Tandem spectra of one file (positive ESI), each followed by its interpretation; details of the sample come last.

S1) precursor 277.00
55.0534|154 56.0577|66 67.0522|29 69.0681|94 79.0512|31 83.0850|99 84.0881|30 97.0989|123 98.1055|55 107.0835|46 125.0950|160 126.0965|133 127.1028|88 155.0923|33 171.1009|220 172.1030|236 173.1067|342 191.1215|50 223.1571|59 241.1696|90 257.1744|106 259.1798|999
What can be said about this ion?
Likely inorganic or metal-containing ion. This scan alone may not settle the call. Estimated probability 0.78. It comes off at 639 s.

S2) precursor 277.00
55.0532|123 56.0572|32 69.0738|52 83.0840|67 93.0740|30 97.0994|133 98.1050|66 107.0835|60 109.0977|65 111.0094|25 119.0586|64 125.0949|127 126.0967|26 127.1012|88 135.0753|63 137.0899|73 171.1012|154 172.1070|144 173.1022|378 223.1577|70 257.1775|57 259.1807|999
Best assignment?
Likely inorganic or metal-containing ion. This scan alone may not settle the call. Estimated probability 0.78. It comes off at 636 s.

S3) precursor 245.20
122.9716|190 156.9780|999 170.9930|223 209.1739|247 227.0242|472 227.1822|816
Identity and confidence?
Likely inorganic or metal-containing ion. This scan alone may not settle the call. Estimated probability 0.78. It comes off at 637 s.

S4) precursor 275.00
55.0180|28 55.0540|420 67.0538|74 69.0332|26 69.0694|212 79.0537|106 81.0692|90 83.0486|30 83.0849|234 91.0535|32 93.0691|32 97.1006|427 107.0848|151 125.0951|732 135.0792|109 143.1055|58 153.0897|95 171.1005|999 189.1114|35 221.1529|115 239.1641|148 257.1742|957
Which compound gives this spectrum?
Low-mass fragments fit 67.0538 C5H7+, 55.0540 C4H7+. No confident formula. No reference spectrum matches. It comes off at 637 s.

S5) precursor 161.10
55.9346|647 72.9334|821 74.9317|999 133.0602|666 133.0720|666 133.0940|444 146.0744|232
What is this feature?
Likely inorganic or metal-containing ion. This scan alone may not settle the call. Estimated probability 0.78. It comes off at 638 s.

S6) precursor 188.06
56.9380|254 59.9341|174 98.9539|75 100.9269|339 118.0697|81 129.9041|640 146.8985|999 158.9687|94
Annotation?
Likely inorganic or metal-containing ion. This scan alone may not settle the call. Estimated probability 0.78. It comes off at 640 s.

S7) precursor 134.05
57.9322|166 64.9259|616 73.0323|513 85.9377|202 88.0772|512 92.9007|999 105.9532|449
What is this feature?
Likely inorganic or metal-containing ion. This scan alone may not settle the call. Estimated probability 0.78. It comes off at 640 s.

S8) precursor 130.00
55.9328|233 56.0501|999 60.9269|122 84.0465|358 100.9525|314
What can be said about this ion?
Likely inorganic or metal-containing ion. This scan alone may not settle the call. Estimated probability 0.78. It comes off at 639 s.

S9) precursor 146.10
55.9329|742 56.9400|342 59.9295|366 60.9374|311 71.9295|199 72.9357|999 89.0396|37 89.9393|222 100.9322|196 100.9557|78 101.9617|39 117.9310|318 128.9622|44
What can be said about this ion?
Likely inorganic or metal-containing ion. Estimated probability 0.80. It comes off at 641 s.

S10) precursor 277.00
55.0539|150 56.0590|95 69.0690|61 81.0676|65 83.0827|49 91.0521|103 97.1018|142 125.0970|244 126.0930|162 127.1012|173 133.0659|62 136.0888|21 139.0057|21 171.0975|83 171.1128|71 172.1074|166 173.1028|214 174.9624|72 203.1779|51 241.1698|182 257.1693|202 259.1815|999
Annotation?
Likely inorganic or metal-containing ion. This scan alone may not settle the call. Estimated probability 0.78. It comes off at 641 s.

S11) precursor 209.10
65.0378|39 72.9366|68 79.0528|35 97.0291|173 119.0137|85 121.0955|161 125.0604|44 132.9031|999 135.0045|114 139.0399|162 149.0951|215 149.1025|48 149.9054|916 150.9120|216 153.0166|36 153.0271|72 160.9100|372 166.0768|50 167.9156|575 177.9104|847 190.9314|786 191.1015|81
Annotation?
Likely inorganic or metal-containing ion. Estimated probability 0.80. It comes off at 639 s.

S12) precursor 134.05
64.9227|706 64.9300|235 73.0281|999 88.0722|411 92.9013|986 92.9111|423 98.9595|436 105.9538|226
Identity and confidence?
Likely inorganic or metal-containing ion. This scan alone may not settle the call. Estimated probability 0.78. It comes off at 638 s.

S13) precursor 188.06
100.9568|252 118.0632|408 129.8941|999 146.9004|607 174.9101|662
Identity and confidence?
Likely inorganic or metal-containing ion. This scan alone may not settle the call. Estimated probability 0.78. It comes off at 638 s.

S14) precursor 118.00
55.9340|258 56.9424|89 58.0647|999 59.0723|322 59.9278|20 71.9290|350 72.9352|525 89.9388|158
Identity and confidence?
Likely inorganic or metal-containing ion. Estimated probability 0.80. It comes off at 639 s.

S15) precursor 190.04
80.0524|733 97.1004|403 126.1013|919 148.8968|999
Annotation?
Likely inorganic or metal-containing ion. This scan alone may not settle the call. Estimated probability 0.78. It comes off at 638 s.

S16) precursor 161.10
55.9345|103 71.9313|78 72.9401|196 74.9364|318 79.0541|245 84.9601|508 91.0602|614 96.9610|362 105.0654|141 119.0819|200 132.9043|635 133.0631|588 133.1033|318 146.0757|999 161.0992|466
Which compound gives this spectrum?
Likely inorganic or metal-containing ion. This scan alone may not settle the call. Estimated probability 0.78. It comes off at 641 s.

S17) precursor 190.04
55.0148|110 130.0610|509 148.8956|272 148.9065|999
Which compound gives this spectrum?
Likely inorganic or metal-containing ion. This scan alone may not settle the call. Estimated probability 0.78. It comes off at 640 s.

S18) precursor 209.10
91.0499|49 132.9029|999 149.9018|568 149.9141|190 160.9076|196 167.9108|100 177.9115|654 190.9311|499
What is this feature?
Likely inorganic or metal-containing ion. Estimated probability 0.80. It comes off at 637 s.

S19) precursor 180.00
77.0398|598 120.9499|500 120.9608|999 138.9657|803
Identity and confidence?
Likely inorganic or metal-containing ion. This scan alone may not settle the call. Estimated probability 0.78. It comes off at 642 s.

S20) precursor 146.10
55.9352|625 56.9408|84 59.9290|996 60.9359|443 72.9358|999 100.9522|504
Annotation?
Likely inorganic or metal-containing ion. Estimated probability 0.80. It comes off at 638 s.

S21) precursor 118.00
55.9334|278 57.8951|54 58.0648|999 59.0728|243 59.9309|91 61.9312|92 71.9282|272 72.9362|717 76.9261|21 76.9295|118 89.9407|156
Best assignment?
Likely inorganic or metal-containing ion. Estimated probability 0.80. It comes off at 641 s.

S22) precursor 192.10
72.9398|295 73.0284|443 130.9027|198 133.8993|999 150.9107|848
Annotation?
Likely inorganic or metal-containing ion. This scan alone may not settle the call. Estimated probability 0.78. It comes off at 641 s.

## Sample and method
Sample origin: Mus musculus
MS platform: ABI Sciex 5600 TripleTOF
Treatment: none (chow diet)
Genotype: wild type
Material: serum
This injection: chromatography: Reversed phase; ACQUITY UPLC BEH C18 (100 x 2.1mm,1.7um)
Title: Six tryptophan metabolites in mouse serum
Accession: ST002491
